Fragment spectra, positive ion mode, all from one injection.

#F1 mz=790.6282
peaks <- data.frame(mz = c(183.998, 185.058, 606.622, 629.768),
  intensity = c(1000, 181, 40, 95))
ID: Composition C44H89NO8P+; not identified further. Some main peaks are unassigned, so the spectrum may be mixed. RT = 60.1 min

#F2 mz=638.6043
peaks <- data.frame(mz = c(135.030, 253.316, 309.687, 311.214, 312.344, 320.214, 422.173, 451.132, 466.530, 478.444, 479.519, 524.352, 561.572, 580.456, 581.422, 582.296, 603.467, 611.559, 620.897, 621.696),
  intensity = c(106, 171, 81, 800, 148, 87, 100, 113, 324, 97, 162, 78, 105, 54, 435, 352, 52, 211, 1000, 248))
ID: Best ion formula, uncertain: C40H80NO4+. This scan alone may not settle the call. RT = 60.3 min

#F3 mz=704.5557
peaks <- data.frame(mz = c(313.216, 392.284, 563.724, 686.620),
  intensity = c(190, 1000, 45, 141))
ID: Best ion formula, uncertain: C39H79NO7P+. This scan alone may not settle the call. Some main peaks are unassigned, so the spectrum may be mixed. RT = 60.6 min

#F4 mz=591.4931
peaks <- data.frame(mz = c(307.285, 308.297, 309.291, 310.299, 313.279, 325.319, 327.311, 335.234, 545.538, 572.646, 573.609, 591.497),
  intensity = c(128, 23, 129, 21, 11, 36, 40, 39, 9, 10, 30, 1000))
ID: Composition C35H68NaO5+; not identified further. This ion alone may not settle the call. RT = 60.8 min

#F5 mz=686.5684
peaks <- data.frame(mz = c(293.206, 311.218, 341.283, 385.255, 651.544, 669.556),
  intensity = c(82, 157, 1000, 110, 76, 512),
  assignment = c(NA, NA, "C24H37O+", NA, NA, NA))
ID: Best ion formula, uncertain: C43H76NO5+. RT = 60.8 min

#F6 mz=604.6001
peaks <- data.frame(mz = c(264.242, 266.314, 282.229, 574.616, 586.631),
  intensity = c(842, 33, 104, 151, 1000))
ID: Likely inorganic or metal-containing ion. RT = 61.0 min

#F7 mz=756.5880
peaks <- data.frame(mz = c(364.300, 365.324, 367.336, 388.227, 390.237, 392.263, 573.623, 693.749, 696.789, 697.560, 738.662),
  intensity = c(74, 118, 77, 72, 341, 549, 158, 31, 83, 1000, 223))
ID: Composition C43H83NO7P+; not identified further. This scan alone may not settle the call. RT = 61.3 min

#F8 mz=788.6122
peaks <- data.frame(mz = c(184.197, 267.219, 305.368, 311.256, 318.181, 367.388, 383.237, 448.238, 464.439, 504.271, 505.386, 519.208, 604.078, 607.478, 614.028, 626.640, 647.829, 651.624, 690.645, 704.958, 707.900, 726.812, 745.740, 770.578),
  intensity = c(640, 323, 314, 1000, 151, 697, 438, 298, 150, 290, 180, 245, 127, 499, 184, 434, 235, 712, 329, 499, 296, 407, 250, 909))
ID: Best ion formula, uncertain: C44H87NO8P+. RT = 61.3 min

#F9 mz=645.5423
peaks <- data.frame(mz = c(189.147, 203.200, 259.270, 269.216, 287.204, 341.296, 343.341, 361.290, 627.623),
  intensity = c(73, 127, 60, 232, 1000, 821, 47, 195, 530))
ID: Best ion formula, uncertain: C41H73O5+. This scan alone may not settle the call. Some main peaks are unassigned, so the spectrum may be mixed. RT = 61.4 min

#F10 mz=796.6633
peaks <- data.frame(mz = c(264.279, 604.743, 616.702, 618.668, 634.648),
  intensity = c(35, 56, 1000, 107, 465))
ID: Composition C47H90NO8+; not identified further. This scan alone may not settle the call. Some main peaks are unassigned, so the spectrum may be mixed. RT = 61.4 min

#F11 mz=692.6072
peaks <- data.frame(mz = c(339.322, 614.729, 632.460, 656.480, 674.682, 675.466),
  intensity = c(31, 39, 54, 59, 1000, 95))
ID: Best ion formula, uncertain: C43H80NO5+. The selected precursor is its M+2 isotope peak. RT = 61.5 min

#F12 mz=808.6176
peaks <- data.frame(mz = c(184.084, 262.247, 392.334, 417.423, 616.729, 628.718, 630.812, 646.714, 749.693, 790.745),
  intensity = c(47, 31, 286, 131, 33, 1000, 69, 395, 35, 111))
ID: Best ion formula, uncertain: C47H87NO7P+. This scan alone may not settle the call. Some main peaks are unassigned, so the spectrum may be mixed. RT = 61.6 min

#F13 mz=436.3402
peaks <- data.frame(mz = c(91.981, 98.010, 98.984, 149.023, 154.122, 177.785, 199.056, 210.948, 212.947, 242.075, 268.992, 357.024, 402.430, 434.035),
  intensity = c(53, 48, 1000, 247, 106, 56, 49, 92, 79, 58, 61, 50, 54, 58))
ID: Best ion formula, uncertain: C26H46NO4+. RT = 61.8 min

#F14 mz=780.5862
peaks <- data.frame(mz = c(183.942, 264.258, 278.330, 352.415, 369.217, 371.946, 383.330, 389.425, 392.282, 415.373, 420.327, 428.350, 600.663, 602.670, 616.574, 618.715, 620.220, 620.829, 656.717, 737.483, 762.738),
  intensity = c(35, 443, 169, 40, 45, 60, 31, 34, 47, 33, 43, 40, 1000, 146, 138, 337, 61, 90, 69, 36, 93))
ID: Best ion formula, uncertain: C45H83NO7P+. Some main peaks are unassigned, so the spectrum may be mixed. RT = 61.8 min

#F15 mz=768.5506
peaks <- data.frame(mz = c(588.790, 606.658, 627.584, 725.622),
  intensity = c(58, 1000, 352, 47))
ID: Best ion formula, uncertain: C43H79NO8P+. Some main peaks are unassigned, so the spectrum may be mixed. RT = 61.9 min

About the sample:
Sample origin: Mus musculus
MS platform: LTQ Orbitrap Velos
Preparation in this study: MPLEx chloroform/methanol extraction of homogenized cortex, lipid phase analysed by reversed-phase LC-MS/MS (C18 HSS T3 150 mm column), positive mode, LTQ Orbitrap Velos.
Extract: MPLEx chloroform/methanol, lipid phase
Strain: C57BL/6J
Treatment: West Nile virus E218A mutant
Time: 4 days
Material: brain cortex
Method: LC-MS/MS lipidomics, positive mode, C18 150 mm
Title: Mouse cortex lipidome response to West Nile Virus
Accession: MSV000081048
